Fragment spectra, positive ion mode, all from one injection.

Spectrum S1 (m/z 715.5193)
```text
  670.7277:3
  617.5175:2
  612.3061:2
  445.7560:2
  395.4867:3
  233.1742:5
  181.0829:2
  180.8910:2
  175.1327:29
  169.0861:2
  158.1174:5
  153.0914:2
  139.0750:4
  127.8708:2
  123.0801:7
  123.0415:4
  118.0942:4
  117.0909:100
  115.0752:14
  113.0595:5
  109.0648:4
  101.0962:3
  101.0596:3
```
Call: Tentatively PPG (12), CC(O)COC(C)COC(C)COC(C)COC(C)COC(C)COC(C)COC(C)COC(C)COC(C)COC(C)COC(C)CO (C36H74O13, [M+H]+). Estimated probability 0.66. RT 411 s.
Fragment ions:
  m/z 109.0648 C7H9O+
  m/z 113.0595 C6H9O2+
  m/z 115.0752 C6H11O2+
  m/z 117.0909 C6H13O2+
  m/z 123.0801 C8H11O+
  m/z 175.1327 C9H19O3+
  m/z 233.1742 C12H25O4+
Ranked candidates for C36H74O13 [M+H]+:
  0.66 PPG (12), CC(O)COC(C)COC(C)COC(C)COC(C)COC(C)COC(C)COC(C)COC(C)COC(C)COC(C)COC(C)CO
  0.34 none of these

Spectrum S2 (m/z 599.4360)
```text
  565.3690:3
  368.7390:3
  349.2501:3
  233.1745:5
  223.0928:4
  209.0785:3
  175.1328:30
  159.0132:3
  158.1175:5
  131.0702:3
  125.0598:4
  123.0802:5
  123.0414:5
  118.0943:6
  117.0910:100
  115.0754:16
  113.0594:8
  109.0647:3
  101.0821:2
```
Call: Tentatively PPG (10), CC(O)COC(C)COC(C)COC(C)COC(C)COC(C)COC(C)COC(C)COC(C)COC(C)CO (C30H62O11, [M+H]+). Estimated probability 0.50. RT 360 s.
Fragment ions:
  m/z 113.0594 C6H9O2+
  m/z 115.0754 C6H11O2+
  m/z 117.0910 C6H13O2+
  m/z 123.0802 C8H11O+
  m/z 175.1328 C9H19O3+
  m/z 233.1745 C12H25O4+
Ranked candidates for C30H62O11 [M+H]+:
  0.50 PPG (10), CC(O)COC(C)COC(C)COC(C)COC(C)COC(C)COC(C)COC(C)COC(C)COC(C)CO
  0.50 none of these

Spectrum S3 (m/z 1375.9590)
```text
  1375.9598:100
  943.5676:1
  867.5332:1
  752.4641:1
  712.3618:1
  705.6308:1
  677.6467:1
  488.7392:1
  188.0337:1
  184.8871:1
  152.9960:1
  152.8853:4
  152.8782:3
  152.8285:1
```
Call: Ion formula probably C69H140NaO24+. This ion alone may not settle the call. RT 526 s.

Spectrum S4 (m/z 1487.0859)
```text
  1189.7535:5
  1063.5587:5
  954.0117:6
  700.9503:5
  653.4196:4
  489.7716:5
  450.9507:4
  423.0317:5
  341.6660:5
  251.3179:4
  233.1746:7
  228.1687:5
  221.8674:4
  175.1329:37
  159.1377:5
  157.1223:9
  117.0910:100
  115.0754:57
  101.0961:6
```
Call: Ion C75H156NO26+, likely [M+NH4]+ of C75H152O26; structure open. Estimated probability 0.76. RT 543 s.
Fragment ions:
  m/z 101.0961 C6H13O+
  m/z 115.0754 C6H11O2+
  m/z 117.0910 C6H13O2+
  m/z 157.1223 C9H17O2+
  m/z 159.1377 C9H19O2+
  m/z 175.1329 C9H19O3+
  m/z 233.1746 C12H25O4+
  m/z 1189.7535 C55H113O26+
Ranked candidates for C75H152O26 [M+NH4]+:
  0.49 CC(O)COC(C)COC(C)COC(C)COC(C)COC(C)COC(C)COC(C)COC(C)COC(C)COC(C)COC(C)COC(C)COC(C)COC(C)COC(C)COC(C)COC(C)COC(C)COC(C)COC(C)COC(C)COC(C)COC(C)COC(C)CO
  0.51 none of these

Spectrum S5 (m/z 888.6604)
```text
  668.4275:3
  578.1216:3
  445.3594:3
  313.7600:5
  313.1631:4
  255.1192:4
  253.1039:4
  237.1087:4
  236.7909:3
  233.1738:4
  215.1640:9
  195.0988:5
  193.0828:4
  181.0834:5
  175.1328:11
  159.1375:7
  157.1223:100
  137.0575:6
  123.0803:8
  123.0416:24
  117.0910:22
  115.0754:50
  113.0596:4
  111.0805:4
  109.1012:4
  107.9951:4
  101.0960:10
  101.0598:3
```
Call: Ion formula probably C45H94NO15+. Estimated probability 0.55. RT 496 s.
Fragment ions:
  m/z 101.0960 C6H13O+
  m/z 109.1012 C8H13+
  m/z 111.0805 C7H11O+
  m/z 113.0596 C6H9O2+
  m/z 115.0754 C6H11O2+
  m/z 117.0910 C6H13O2+
  m/z 123.0803 C8H11O+
  m/z 157.1223 C9H17O2+
  m/z 159.1375 C9H19O2+
  m/z 175.1328 C9H19O3+
  m/z 215.1640 C12H23O3+
  m/z 233.1738 C12H25O4+

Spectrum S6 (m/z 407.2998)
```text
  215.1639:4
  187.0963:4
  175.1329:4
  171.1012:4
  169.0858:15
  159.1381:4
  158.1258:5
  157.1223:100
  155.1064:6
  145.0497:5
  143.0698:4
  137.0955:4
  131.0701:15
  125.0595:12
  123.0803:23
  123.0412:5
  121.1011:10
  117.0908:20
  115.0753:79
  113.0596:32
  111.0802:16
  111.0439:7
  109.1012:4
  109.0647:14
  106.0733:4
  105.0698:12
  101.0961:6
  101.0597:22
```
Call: Ion formula probably C21H43O7+. Estimated probability 0.58. RT 358 s.
Fragment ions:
  m/z 101.0597 C5H9O2+
  m/z 101.0961 C6H13O+
  m/z 105.0698 C8H9+
  m/z 109.0647 C7H9O+
  m/z 109.1012 C8H13+
  m/z 111.0439 C6H7O2+
  m/z 111.0802 C7H11O+
  m/z 113.0596 C6H9O2+
  m/z 115.0753 C6H11O2+
  m/z 117.0908 C6H13O2+
  m/z 121.1011 C9H13+
  m/z 123.0803 C8H11O+
  m/z 125.0595 C7H9O2+
  m/z 131.0701 C6H11O3+
  m/z 143.0698 C7H11O3+
  m/z 145.0497 C6H9O4+
  m/z 155.1064 C9H15O2+
  m/z 157.1223 C9H17O2+
  m/z 169.0858 C9H13O3+
  m/z 171.1012 C9H15O3+
  m/z 175.1329 C9H19O3+
  m/z 187.0963 C9H15O4+

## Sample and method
Organism: Streptomyces sp.
Acquired on: Q Exactive
Preparation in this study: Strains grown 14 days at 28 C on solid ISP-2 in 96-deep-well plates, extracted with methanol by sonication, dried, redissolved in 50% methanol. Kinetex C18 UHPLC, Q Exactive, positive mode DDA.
Medium: ISP-2 agar
Material: culture extract
Method: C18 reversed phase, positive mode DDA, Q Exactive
Time: 14 days
Extract: methanol
Dataset: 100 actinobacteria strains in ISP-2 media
